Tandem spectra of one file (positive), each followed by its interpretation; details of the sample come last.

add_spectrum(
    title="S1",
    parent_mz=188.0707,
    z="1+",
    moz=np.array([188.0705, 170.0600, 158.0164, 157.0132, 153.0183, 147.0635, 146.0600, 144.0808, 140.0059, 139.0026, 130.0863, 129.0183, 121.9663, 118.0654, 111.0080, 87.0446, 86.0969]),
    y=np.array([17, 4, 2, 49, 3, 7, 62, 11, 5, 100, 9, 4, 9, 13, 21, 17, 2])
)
Ion formula probably C11H10NO2+. Much of the strong signal is not assigned to this ion. Observed at 0.7 min.

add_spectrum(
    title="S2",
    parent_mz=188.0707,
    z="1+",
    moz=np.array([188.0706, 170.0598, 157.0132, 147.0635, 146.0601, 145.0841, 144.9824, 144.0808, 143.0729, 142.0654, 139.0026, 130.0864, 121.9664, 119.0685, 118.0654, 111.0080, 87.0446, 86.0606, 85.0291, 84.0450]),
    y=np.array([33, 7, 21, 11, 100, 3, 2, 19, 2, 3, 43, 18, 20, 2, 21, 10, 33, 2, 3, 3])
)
Ion formula probably C11H10NO2+. Possibly formed in the source. Observed at 0.8 min.

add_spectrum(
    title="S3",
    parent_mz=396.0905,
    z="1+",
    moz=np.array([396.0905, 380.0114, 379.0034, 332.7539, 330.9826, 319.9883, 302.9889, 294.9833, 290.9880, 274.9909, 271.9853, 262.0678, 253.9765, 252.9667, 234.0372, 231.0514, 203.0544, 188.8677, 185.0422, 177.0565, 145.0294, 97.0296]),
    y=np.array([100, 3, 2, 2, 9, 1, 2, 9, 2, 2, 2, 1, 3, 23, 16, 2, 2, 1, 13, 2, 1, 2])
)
Ion formula C15H19NNaO10+; adduct and structure open. This scan alone may not settle the call. Observed at 1.0 min.

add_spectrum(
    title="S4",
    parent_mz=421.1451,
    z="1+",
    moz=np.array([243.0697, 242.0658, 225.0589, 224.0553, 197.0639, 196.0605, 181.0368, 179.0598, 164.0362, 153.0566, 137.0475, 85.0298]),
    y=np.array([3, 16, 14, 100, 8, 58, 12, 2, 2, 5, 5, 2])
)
Likely COc1ccc2c(c1OC)OC(OC1OC(CO)C(O)C(O)C1O)C(=O)N2O or a close isomer (C16H21NO11, [M+NH4]+). Class: Organooxygen compounds. Observed at 1.0 min.
Candidates for C16H21NO11 [M+NH4]+, with the chance of each: 0.72 COc1ccc2c(c1OC)OC(OC1OC(CO)C(O)C(O)C1O)C(=O)N2O | 0.28 none of these
Peaks: 181.0368: C8H7NO4+• | 196.0605: C9H10NO4+ | 224.0553: C10H10NO5+ (loss of C6H15NO6) | 242.0658: C10H12NO6+ (loss of C6H13NO5)

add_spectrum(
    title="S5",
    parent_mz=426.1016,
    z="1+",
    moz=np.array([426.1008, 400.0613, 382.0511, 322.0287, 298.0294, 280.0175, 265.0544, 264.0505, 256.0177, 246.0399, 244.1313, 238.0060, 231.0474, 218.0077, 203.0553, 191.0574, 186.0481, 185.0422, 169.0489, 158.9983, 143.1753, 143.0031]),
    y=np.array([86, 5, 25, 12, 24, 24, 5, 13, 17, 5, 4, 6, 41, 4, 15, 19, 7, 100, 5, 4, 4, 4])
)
Likely formula C16H21NO11 ([M+Na]+, ion C16H21NNaO11+). Class: Organooxygen compounds. This scan alone may not settle the call. Observed at 0.7 min.
Candidates for C16H21NO11 [M+Na]+, with the chance of each: 0.38 COc1ccc2c(c1OC)OC(OC1OC(CO)C(O)C(O)C1O)C(=O)N2O | 0.04 COc1ccc2c(c1)OC(O)(C1(O)C(O)OC(CO)C(O)C1O)C(=O)N2OC | 0.03 COc1cc2c(cc1OC)N(O)C(=O)C(OC1OC(CO)C(O)C(O)C1O)O2 (in silico) | 0.03 COc1c(CO)ccc2c1OC(OC1OC(CO)C(O)C(O)C1O)C(=O)N2O | 0.52 none of these
Peaks: 185.0422: C6H10NaO5+ | 191.0574: C10H9NO3+• | 203.0553: C8H11O6+ | 231.0474: C7H12NaO7+ (loss of C9H9NO4) | 264.0505: C12H10NO6+ (loss of C4H11NaO5) | 298.0294: C10H11NaO9+• | 382.0511: C14H15NaO11+• | 426.1008: C16H21NNaO11+ (precursor)

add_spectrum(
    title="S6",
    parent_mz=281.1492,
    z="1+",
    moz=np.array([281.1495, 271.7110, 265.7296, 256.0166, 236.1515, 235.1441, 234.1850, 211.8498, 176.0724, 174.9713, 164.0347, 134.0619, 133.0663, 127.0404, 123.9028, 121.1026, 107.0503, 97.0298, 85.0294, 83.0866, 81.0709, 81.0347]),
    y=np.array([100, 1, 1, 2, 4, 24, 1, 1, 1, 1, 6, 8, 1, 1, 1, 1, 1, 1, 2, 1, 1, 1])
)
Ion formula probably C14H21N2O4+. This scan alone may not settle the call. Observed at 0.9 min.
Peaks: 81.0709: C6H9+ | 83.0866: C6H11+ (loss of C8H10N2O4) | 85.0294: C4H5O2+ (loss of C10H16N2O2) | 164.0347: C8H6NO3+ (loss of C6H15NO) | 235.1441: C13H19N2O2+ (loss of CH2O2) | 236.1515: C13H20N2O2+• | 281.1495: C14H21N2O4+ (precursor)

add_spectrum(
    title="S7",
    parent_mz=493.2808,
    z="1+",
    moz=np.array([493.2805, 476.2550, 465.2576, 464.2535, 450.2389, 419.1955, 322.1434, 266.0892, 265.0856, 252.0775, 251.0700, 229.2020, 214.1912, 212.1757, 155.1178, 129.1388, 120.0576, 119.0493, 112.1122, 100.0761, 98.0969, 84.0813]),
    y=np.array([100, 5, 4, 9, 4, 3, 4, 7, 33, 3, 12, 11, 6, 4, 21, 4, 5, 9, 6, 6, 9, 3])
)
Tentatively O=C1C2c3cc(ccc3OC2c2ccc(O)cc2)C2CC(O)=NCCCN1CCCCNCCCN2 or a related isomer (C28H36N4O4, [M+H]+). Class: 2-arylbenzofuran flavonoids. Observed at 0.7 min.
Candidates for C28H36N4O4 [M+H]+, with the chance of each: 0.35 O=C1C2c3cc(ccc3OC2c2ccc(O)cc2)C2CC(O)=NCCCN1CCCCNCCCN2 | 0.12 O=C1CC2NCCCNCCCCN(CCCN1)C(=O)C=Cc1ccc(O)c(c1)Oc1ccc2cc1 | 0.11 O=C1CC2NCCCNCCCCN(CCCN1)C(=O)C1c3c(cccc32)OC1c1ccc(O)cc1 | 0.06 O=C1CC2NCCCCNCCCN(CCCN1)C(=O)C1c3cc2ccc3OC1c1ccc(O)cc1 | 0.36 none of these
Peaks: 84.0813: C5H10N+ | 98.0969: C6H12N+ | 100.0761: C5H10NO+ | 112.1122: C7H14N+ | 119.0493: C8H7O+ | 120.0576: C8H8O+• | 129.1388: C7H17N2+ | 155.1178: C8H15N2O+ | 212.1757: C11H22N3O+ | 214.1912: C11H24N3O+ | 229.2020: C11H25N4O+ | 251.0700: C16H11O3+ | 252.0775: C14H10N3O2+ | 450.2389: C26H32N3O4+ (loss of C2H5N) | 464.2535: C27H34N3O4+ (loss of CH3N) | 476.2550: C28H34N3O4+ (loss of NH3) | 493.2805: C28H37N4O4+ (precursor)

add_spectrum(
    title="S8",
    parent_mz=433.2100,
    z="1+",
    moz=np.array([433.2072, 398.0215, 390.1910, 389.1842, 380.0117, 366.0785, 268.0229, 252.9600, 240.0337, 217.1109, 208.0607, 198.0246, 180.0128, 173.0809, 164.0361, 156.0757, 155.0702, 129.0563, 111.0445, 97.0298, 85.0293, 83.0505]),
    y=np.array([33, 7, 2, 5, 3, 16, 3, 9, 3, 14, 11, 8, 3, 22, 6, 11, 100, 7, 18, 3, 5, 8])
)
Low-mass fragments fit 111.0445 C6H7O2+, 85.0293 C4H5O2+. Observed at 0.8 min.

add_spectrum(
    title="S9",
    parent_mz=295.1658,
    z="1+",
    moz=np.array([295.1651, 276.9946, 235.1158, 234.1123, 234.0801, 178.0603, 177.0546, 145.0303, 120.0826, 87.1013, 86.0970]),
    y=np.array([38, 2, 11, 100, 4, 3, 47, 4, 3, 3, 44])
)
Ion formula probably C15H23N2O4+. Observed at 0.9 min.
Peaks: 86.0970: C5H12N+ | 177.0546: C10H9O3+ (loss of C5H14N2O) | 234.1123: C13H16NO3+ (loss of C2H7NO) | 295.1651: C15H23N2O4+ (precursor)

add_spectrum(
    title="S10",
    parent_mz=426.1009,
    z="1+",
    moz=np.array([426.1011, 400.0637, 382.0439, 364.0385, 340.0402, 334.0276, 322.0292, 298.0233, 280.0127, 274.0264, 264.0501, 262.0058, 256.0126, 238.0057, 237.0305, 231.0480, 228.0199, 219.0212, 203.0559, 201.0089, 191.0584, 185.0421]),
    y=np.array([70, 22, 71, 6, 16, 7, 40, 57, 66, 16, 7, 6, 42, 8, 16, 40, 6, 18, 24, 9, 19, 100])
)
Ion formula C16H21NNaO11+; adduct and structure open. This scan alone may not settle the call. Observed at 0.8 min.

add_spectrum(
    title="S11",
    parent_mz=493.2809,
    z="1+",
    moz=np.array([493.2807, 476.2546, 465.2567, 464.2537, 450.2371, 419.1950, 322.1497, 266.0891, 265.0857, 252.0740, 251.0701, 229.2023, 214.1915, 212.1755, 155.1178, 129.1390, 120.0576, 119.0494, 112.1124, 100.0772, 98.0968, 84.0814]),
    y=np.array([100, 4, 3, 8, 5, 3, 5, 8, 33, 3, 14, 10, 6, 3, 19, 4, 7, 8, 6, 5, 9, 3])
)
Tentatively O=C1C2c3cc(ccc3OC2c2ccc(O)cc2)C2CC(O)=NCCCN1CCCCNCCCN2 or a related isomer (C28H36N4O4, [M+H]+). Class: 2-arylbenzofuran flavonoids. Observed at 0.8 min.
Candidates for C28H36N4O4 [M+H]+, with the chance of each: 0.35 O=C1C2c3cc(ccc3OC2c2ccc(O)cc2)C2CC(O)=NCCCN1CCCCNCCCN2 | 0.12 O=C1CC2NCCCNCCCCN(CCCN1)C(=O)C=Cc1ccc(O)c(c1)Oc1ccc2cc1 | 0.11 O=C1CC2NCCCNCCCCN(CCCN1)C(=O)C1c3c(cccc32)OC1c1ccc(O)cc1 | 0.06 O=C1CC2NCCCCNCCCN(CCCN1)C(=O)C1c3cc2ccc3OC1c1ccc(O)cc1 | 0.36 none of these
Peaks: 84.0814: C5H10N+ | 98.0968: C6H12N+ | 112.1124: C7H14N+ | 119.0494: C8H7O+ | 120.0576: C8H8O+• | 129.1390: C7H17N2+ | 155.1178: C8H15N2O+ | 212.1755: C11H22N3O+ | 214.1915: C11H24N3O+ | 229.2023: C11H25N4O+ | 251.0701: C16H11O3+ | 265.0857: C17H13O3+ | 464.2537: C27H34N3O4+ (loss of CH3N) | 476.2546: C28H34N3O4+ (loss of NH3) | 493.2807: C28H37N4O4+ (precursor)

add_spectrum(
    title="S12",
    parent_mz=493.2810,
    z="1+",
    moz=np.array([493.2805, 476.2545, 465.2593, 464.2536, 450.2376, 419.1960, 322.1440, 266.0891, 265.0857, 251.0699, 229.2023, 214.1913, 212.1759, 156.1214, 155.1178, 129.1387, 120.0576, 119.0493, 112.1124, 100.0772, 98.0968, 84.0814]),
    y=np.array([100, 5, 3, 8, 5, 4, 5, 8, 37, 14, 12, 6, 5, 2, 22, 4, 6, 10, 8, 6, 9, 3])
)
Tentatively O=C1C2c3cc(ccc3OC2c2ccc(O)cc2)C2CC(O)=NCCCN1CCCCNCCCN2 or a related isomer (C28H36N4O4, [M+H]+). Class: 2-arylbenzofuran flavonoids. Observed at 0.7 min.
Candidates for C28H36N4O4 [M+H]+, with the chance of each: 0.35 O=C1C2c3cc(ccc3OC2c2ccc(O)cc2)C2CC(O)=NCCCN1CCCCNCCCN2 | 0.12 O=C1CC2NCCCNCCCCN(CCCN1)C(=O)C=Cc1ccc(O)c(c1)Oc1ccc2cc1 | 0.11 O=C1CC2NCCCNCCCCN(CCCN1)C(=O)C1c3c(cccc32)OC1c1ccc(O)cc1 | 0.06 O=C1CC2NCCCCNCCCN(CCCN1)C(=O)C1c3cc2ccc3OC1c1ccc(O)cc1 | 0.36 none of these
Peaks: 84.0814: C5H10N+ | 98.0968: C6H12N+ | 112.1124: C7H14N+ | 119.0493: C8H7O+ | 120.0576: C8H8O+• | 129.1387: C7H17N2+ | 155.1178: C8H15N2O+ | 212.1759: C11H22N3O+ | 214.1913: C11H24N3O+ | 229.2023: C11H25N4O+ | 265.0857: C17H13O3+ | 322.1440: C20H20NO3+ (loss of C8H17N3O) | 419.1960: C25H27N2O4+ (loss of C3H10N2) | 464.2536: C27H34N3O4+ (loss of CH3N) | 476.2545: C28H34N3O4+ (loss of NH3) | 493.2805: C28H37N4O4+ (precursor)

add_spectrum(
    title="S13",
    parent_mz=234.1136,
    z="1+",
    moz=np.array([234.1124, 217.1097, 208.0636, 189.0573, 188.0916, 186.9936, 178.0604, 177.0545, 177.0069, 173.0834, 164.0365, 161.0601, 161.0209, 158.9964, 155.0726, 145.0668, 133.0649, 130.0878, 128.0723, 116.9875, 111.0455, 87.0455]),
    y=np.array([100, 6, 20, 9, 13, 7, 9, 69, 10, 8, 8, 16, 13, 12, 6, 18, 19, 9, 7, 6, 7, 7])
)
Likely formula C13H15NO3 ([M+H]+, ion C13H16NO3+). Observed at 0.9 min.

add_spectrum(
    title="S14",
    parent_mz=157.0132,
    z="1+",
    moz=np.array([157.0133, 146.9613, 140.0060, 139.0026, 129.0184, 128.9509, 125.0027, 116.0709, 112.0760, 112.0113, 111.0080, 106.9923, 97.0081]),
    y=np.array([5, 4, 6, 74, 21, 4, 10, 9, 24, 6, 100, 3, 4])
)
Ion formula C6H5O5+; adduct and structure open. This scan alone may not settle the call. Observed at 0.7 min.
Candidates, with the chance of each: 0.30 Citric acid, O=C(O)CC(O)(CC(=O)O)C(=O)O as [M+H-2H2O]+ | 0.15 2-(2,5-dioxofuran-3-yl)acetic acid, O=C(O)CC1=CC(=O)OC1=O as [M+H]+ | 0.08 2,6-dioxo-3H-pyran-5-carboxylic acid, O=C1CC=C(C(=O)O)C(=O)O1 as [M+H]+ | 0.07 O=C1C=C(C(=O)O)CC(=O)O1 as [M+H]+ | 0.03 2-(3-hydroxy-5-oxofuran-2-ylidene)acetic acid, O=C(O)C=C1OC(=O)C=C1O as [M+H]+ | 0.37 none of these
Peaks: 111.0080: C5H3O3+ (loss of CH2O2) | 129.0184: C5H5O4+ (loss of CO) | 157.0133: C6H5O5+ (precursor)

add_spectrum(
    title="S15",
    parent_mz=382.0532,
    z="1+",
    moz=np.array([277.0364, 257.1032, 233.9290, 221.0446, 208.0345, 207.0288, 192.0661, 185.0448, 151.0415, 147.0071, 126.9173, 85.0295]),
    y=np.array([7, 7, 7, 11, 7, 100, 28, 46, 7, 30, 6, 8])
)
Candidate ion formulas, none certain: C15H16N3O5S2+ (84% of fragment height). Observed at 1.0 min.

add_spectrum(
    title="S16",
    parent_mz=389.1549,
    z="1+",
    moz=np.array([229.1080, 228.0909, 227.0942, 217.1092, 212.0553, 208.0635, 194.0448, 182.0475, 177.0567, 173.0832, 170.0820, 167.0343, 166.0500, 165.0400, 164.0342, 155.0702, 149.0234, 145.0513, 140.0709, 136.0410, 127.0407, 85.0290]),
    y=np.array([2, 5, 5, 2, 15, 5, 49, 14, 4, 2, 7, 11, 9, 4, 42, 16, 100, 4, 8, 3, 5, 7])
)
Candidate ion formulas, none certain: C16H25N2O9+ (88% of fragment height). Low-mass fragments fit 170.0820 C8H12NO3+, 140.0709 C7H10NO2+, 85.0290 C4H5O2+. Observed at 0.8 min.

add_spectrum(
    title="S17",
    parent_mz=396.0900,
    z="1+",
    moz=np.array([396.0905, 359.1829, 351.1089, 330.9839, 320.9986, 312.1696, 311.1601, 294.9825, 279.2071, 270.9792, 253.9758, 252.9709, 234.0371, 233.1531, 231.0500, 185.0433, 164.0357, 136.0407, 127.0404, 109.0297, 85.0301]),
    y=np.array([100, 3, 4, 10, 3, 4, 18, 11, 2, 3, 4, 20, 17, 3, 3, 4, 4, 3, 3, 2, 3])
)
Likely formula C15H19NO10 ([M+Na]+, ion C15H19NNaO10+). Observed at 0.8 min.

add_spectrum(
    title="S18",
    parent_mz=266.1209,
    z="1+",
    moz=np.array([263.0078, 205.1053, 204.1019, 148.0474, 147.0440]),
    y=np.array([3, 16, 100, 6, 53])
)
Likely formula C14H20NO2S ([M]+, ion C14H20NO2S+). Observed at 0.8 min.
Candidates for C14H20NO2S [M]+, with the chance of each: 0.24 C[S+](C)CCCNC(=O)C=Cc1ccc(O)cc1 (in silico) | 0.76 none of these
Peaks: 147.0440: C9H7O2+ (loss of C5H13NS) | 204.1019: C12H14NO2+ (loss of C2H6S)

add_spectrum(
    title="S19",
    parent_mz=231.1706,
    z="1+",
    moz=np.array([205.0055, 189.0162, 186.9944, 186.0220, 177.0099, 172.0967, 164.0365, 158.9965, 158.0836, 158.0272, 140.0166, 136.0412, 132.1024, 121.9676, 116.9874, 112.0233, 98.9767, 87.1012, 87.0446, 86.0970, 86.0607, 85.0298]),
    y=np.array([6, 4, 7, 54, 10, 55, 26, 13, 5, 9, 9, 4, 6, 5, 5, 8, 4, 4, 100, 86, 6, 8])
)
Likely formula C11H22N2O3 ([M+H]+, ion C11H23N2O3+). Class: Carboxylic acids and derivatives. Observed at 0.7 min.
Peaks: 86.0607: C4H8NO+ (loss of C7H15NO2) | 86.0970: C5H12N+ (loss of C6H11NO3) | 87.0446: C4H7O2+ (loss of C7H16N2O) | 132.1024: C6H14NO2+ (loss of C5H9NO) | 172.0967: C8H14NO3+ (loss of C3H9N)

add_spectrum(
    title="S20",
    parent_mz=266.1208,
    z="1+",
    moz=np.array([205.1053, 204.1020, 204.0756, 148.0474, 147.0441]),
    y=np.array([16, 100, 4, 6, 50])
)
Likely formula C14H20NO2S ([M]+, ion C14H20NO2S+). Observed at 0.9 min.
Candidates for C14H20NO2S [M]+, with the chance of each: 0.24 C[S+](C)CCCNC(=O)C=Cc1ccc(O)cc1 (in silico) | 0.76 none of these
Peaks: 147.0441: C9H7O2+ (loss of C5H13NS) | 204.1020: C12H14NO2+ (loss of C2H6S)

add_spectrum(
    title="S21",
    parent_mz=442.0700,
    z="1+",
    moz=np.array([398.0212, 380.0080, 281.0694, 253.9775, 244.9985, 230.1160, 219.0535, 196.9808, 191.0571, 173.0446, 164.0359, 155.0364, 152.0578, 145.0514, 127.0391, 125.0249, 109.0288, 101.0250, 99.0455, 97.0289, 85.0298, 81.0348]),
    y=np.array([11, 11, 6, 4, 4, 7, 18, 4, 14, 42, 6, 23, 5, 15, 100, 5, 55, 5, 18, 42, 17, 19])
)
Low-mass fragments fit 109.0288 C6H5O2+, 97.0289 C5H5O2+. Observed at 0.7 min.

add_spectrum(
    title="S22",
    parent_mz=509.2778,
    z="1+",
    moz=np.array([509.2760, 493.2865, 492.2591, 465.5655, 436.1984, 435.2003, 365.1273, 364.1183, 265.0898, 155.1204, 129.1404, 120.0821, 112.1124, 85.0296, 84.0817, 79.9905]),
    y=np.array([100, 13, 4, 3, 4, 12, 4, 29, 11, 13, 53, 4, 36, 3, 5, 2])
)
Low-mass fragments fit 112.1124 C7H14N+, 84.0817 C5H10N+. Observed at 1.0 min.

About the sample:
Source: Zea mays
Mass spectrometer: Q-Exactive
Method: Q-Exactive LC-MS/MS
Health: healthy
Study: 3D-Maize I
MassIVE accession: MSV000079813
